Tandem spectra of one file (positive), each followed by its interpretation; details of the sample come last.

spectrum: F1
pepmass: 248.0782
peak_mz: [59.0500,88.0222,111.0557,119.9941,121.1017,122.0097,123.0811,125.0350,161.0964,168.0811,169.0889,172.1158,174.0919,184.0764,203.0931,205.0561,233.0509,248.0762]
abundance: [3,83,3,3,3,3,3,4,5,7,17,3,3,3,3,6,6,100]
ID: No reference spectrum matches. Formula candidates: C10H18NO2S2+ (score 0.35, explains 48%). Eluted at 1097 s.

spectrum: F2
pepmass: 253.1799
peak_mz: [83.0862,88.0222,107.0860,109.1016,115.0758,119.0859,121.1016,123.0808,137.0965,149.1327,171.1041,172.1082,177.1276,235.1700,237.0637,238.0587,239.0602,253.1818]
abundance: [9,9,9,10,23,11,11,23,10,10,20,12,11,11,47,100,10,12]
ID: Likely formula C15H24O3 ([M+H]+, ion C15H25O3+). Eluted at 1097 s.

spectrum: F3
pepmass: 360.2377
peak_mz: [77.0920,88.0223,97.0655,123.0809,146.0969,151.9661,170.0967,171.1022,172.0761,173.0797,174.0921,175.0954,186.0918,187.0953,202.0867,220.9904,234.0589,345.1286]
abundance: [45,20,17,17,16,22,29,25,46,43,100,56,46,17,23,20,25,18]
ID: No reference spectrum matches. No formula scored well. By mass alone: 146.0969 C10H12N+, 123.0809 C8H11O+, 97.0655 C6H9O+. Eluted at 1098 s.

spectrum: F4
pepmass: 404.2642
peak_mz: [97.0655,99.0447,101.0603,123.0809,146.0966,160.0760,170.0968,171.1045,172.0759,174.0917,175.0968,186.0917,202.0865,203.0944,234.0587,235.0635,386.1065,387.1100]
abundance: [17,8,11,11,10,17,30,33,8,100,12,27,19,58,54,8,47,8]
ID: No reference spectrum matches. No formula scored well. By mass alone: 146.0966 C10H12N+, 123.0809 C8H11O+, 101.0603 C5H9O2+, 99.0447 C5H7O2+, 97.0655 C6H9O+. Eluted at 1098 s.

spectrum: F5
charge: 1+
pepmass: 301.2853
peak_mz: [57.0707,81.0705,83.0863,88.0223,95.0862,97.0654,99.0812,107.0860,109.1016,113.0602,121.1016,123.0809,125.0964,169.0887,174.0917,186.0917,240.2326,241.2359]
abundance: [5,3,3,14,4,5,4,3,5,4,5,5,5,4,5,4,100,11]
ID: Likely formula C17H36N2O2 ([M+H]+, ion C17H37N2O2+). Eluted at 1098 s.
Candidates, with the chance of each: lauramidopropyl dimethylamine oxide, CCCCCCCCCCCC(=O)NCCC[N+](C)(C)[O-] as [M+H]+ (0.30) | 3-(dodecanoylamino)propyl-hydroxy-dimethylazanium, CCCCCCCCCCCC(=O)NCCC[N+](C)(C)O as [M]+ (0.06) | other (0.64)
Peaks: 57.0707 = C4H9+ | 95.0862 = C7H11+ | 97.0654 = C6H9O+ | 99.0812 = C6H11O+ | 109.1016 = C8H13+ loss of C9H24N2O2 | 113.0602 = C6H9O2+ loss of C11H28N2 | 121.1016 = C9H13+ loss of C8H24N2O2 | 123.0809 = C8H11O+ loss of C9H26N2O | 125.0964 = C8H13O+ loss of C9H24N2O | 240.2326 = C15H30NO+ loss of C2H7NO

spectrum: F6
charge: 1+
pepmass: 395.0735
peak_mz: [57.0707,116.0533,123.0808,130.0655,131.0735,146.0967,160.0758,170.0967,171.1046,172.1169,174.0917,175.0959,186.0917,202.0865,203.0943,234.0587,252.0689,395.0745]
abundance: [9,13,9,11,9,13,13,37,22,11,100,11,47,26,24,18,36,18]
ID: Best ion formula, uncertain: C17H19N2O5S2+. Eluted at 1098 s.
Peaks: 57.0707 = C4H9+ | 116.0533 = C5H10NS+ | 123.0808 = C8H11O+ | 130.0655 = C9H8N+ | 146.0967 = C10H12N+ | 160.0758 = C10H10NO+ | 186.0917 = C12H12NO+ | 202.0865 = C12H12NO2+ loss of C5H7NO3S2 | 234.0587 = C12H12NO2S+ loss of C5H7NO3S | 395.0745 = precursor

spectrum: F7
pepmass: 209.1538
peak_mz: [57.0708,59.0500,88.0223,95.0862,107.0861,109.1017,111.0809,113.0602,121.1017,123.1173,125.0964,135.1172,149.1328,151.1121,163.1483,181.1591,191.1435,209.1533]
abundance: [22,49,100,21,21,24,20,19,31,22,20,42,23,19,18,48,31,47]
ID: Likely formula C13H20O2 ([M+H]+, ion C13H21O2+). Eluted at 1099 s.
Peaks: 57.0708 = C4H9+ loss of C9H12O2 | 59.0500 = C3H7O+ loss of C10H14O | 95.0862 = C7H11+ loss of C6H10O2 | 107.0861 = C8H11+ loss of C5H10O2 | 109.1017 = C8H13+ loss of C5H8O2 | 111.0809 = C7H11O+ loss of C6H10O | 113.0602 = C6H9O2+ loss of C7H12 | 121.1017 = C9H13+ loss of C4H8O2 | 123.1173 = C9H15+ loss of C4H6O2 | 125.0964 = C8H13O+ loss of C5H8O | 135.1172 = C10H15+ loss of C3H6O2 | 149.1328 = C11H17+ loss of C2H4O2 | 151.1121 = C10H15O+ loss of C3H6O | 163.1483 = C12H19+ loss of CH2O2 | 181.1591 = C12H21O+ loss of CO | 191.1435 = C13H19O+ loss of H2O | 209.1533 = precursor

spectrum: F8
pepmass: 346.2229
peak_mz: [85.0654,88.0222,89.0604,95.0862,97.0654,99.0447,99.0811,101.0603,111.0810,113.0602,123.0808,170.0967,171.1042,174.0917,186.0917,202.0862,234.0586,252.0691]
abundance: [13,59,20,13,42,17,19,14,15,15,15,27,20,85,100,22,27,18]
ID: Best ion formula, uncertain: C17H32NO6+. Eluted at 1099 s.
Peaks: 85.0654 = C5H9O+ | 89.0604 = C4H9O2+ | 95.0862 = C7H11+ | 97.0654 = C6H9O+ | 99.0447 = C5H7O2+ | 99.0811 = C6H11O+ | 101.0603 = C5H9O2+ | 111.0810 = C7H11O+ | 113.0602 = C6H9O2+ | 123.0808 = C8H11O+ | 186.0917 = C12H12NO+ loss of C5H20O5

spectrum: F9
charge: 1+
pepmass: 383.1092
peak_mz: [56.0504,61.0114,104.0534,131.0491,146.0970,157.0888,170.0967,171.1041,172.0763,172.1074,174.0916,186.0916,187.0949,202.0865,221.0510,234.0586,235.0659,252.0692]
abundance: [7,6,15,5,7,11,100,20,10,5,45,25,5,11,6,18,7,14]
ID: [M+H]+ of C17H22N2O4S2; best candidate, uncertain: CSCCC(NS(=O)(=O)c1cccc2c(N(C)C)cccc12)C(=O)O. Eluted at 1099 s.
Candidates for C17H22N2O4S2 [M+H]+, with the chance of each: CSCCC(NS(=O)(=O)c1cccc2c(N(C)C)cccc12)C(=O)O (0.59) | other (0.41)
Peaks: 56.0504 = C3H6N+ | 61.0114 = C2H5S+ | 104.0534 = C4H10NS+ | 131.0491 = C9H7O+ | 146.0970 = C10H12N+ | 157.0888 = C11H11N+• | 172.0763 = C11H10NO+ | 186.0916 = C12H12NO+ loss of C5H11NO3S2 | 202.0865 = C12H12NO2+ loss of C5H11NO2S2 | 234.0586 = C12H12NO2S+ loss of C5H11NO2S | 252.0692 = C12H14NO3S+ loss of C5H9NOS

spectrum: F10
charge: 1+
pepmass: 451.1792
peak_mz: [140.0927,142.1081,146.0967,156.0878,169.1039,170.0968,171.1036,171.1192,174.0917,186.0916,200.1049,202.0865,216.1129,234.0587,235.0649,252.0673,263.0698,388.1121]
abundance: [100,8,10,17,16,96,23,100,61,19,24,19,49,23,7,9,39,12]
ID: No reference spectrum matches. No formula scored well. By mass alone: 146.0967 C10H12N+. Eluted at 1099 s.

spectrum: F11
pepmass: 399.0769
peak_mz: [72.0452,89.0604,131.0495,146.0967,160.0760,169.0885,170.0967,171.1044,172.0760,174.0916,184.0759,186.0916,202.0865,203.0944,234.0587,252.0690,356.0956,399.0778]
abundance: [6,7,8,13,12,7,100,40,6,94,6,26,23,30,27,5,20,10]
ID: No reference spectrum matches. No formula scored well. By mass alone: 146.0967 C10H12N+, 89.0604 C4H9O2+, 72.0452 C3H6NO+. Eluted at 1099 s.

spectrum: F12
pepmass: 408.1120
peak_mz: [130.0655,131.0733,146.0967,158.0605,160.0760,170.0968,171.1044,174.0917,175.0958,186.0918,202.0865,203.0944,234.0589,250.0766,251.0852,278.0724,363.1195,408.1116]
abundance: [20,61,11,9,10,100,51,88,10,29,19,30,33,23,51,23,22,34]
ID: Likely calcium adduct ion: CaC13H26N3O7S+. Eluted at 1100 s.

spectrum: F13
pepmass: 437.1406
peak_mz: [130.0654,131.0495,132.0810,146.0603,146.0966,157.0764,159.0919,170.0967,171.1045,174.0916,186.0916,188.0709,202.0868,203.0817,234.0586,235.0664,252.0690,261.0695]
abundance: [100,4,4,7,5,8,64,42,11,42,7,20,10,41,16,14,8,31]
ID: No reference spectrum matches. No formula scored well. By mass alone: 159.0919 C10H11N2+, 157.0764 C10H9N2+, 146.0966 C10H12N+, 130.0654 C9H8N+. Often a marker: 159.0919 (tryptophan immonium), 130.0654 (indole methylene); isomers are possible. Eluted at 1100 s.

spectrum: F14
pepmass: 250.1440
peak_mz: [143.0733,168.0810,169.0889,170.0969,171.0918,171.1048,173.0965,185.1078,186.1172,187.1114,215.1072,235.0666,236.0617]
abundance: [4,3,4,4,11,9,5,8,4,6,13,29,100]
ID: Ion formula C14H20NO3+; adduct and structure open. Another ion of the same compound would help confirm this. Much of the strong signal is not assigned to this ion. Eluted at 1100 s.

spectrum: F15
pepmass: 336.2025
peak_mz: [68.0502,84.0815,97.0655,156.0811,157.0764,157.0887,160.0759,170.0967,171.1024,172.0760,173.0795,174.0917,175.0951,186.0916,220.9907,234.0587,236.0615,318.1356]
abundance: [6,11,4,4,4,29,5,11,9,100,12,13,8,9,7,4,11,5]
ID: Best ion formula, uncertain: C15H30NO7+. Another ion of the same compound would help confirm this. Eluted at 1100 s.
Peaks: 68.0502 = C4H6N+ | 84.0815 = C5H10N+ | 156.0811 = C11H10N+ loss of C4H20O7 | 157.0887 = C11H11N+• | 160.0759 = C10H10NO+ loss of C5H20O6 | 172.0760 = C11H10NO+ loss of C4H20O6

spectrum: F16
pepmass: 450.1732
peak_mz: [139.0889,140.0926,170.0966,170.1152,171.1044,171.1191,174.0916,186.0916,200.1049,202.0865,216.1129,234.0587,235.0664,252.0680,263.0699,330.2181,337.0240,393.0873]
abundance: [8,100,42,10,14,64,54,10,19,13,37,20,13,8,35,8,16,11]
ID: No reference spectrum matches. No formula scored well. Eluted at 1100 s.

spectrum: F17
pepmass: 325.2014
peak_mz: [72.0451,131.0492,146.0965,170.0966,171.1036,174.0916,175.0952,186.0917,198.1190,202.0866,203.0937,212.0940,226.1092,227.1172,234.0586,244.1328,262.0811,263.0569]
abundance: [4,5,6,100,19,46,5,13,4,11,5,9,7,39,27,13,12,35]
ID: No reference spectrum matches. No formula scored well. By mass alone: 146.0965 C10H12N+. Eluted at 1100 s.

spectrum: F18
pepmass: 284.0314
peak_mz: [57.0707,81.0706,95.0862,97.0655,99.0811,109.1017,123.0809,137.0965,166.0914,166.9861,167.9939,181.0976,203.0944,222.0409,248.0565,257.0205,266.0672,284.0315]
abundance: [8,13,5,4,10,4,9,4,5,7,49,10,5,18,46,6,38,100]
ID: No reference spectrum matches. No formula scored well. Precursor loses HCN to 257.0205, HCl to 248.0565. By mass alone: 97.0655 C6H9O+, 81.0706 C6H9+, 57.0707 C4H9+. Eluted at 1100 s.

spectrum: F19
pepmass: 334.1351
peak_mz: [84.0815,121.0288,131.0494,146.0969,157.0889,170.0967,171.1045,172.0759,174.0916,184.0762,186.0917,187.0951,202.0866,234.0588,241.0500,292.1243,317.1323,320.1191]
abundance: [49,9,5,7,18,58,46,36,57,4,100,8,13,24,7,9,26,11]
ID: Likely calcium adduct ion: CaC11H26N4O3S+. Eluted at 1101 s.

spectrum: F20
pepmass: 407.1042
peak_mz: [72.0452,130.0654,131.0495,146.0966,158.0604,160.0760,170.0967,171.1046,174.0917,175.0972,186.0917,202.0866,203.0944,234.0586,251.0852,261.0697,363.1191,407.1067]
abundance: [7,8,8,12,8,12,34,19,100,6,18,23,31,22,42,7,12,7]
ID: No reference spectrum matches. Formula candidates: C20H20N2NaO4S+ (score 0.11, explains 96%). By mass alone: 146.0966 C10H12N+, 130.0654 C9H8N+, 72.0452 C3H6NO+. Eluted at 1101 s.

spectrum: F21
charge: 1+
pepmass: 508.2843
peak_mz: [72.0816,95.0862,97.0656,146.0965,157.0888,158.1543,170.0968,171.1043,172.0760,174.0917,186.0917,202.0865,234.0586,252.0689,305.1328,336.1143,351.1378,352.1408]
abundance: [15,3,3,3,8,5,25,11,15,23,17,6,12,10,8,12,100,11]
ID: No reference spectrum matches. Formula candidates: C26H42N3O5S+ (score 0.15, explains 88%). By mass alone: 72.0816 C4H10N+. Eluted at 1101 s.

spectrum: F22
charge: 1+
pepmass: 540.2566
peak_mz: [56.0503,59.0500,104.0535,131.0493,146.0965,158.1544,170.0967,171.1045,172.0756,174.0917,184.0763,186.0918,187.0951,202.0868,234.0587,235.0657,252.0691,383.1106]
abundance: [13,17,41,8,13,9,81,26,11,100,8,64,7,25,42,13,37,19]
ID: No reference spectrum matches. No formula scored well. By mass alone: 146.0965 C10H12N+, 59.0500 C3H7O+, 56.0503 C3H6N+. Eluted at 1101 s.

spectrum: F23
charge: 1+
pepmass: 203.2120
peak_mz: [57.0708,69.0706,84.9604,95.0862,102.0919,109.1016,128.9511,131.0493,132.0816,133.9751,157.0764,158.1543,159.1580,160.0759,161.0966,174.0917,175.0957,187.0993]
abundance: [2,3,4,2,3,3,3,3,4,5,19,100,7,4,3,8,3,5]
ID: Best ion formula, uncertain: C11H27N2O+. Eluted at 1102 s.
Peaks: 158.1543 = C9H20NO+ loss of C2H7N

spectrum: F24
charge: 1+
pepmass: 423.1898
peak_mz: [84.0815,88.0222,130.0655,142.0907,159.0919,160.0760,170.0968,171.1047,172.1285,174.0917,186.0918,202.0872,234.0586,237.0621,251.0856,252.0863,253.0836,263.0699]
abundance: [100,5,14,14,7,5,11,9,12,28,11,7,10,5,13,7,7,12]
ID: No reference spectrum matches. No formula scored well. By mass alone: 159.0919 C10H11N2+, 130.0655 C9H8N+, 84.0815 C5H10N+. Often a marker: 84.0815 (lysine or pipecolate immonium); isomers are possible. Eluted at 1102 s.

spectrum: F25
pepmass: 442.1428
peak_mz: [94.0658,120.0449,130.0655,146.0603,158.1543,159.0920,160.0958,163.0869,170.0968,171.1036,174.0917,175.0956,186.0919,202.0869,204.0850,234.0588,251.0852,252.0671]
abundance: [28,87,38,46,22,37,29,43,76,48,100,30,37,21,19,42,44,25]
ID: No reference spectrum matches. Formula candidates: C22H24N3O5S+ (score 0.09, explains 90%). By mass alone: 159.0920 C10H11N2+, 130.0655 C9H8N+, 94.0658 C6H8N+. Often a marker: 159.0920 (tryptophan immonium), 130.0655 (indole methylene); isomers are possible. Eluted at 1102 s.

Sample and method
Source given for the study: environmental samples
Material: fracking fluid
Method: amino acid targeted analysis
Project: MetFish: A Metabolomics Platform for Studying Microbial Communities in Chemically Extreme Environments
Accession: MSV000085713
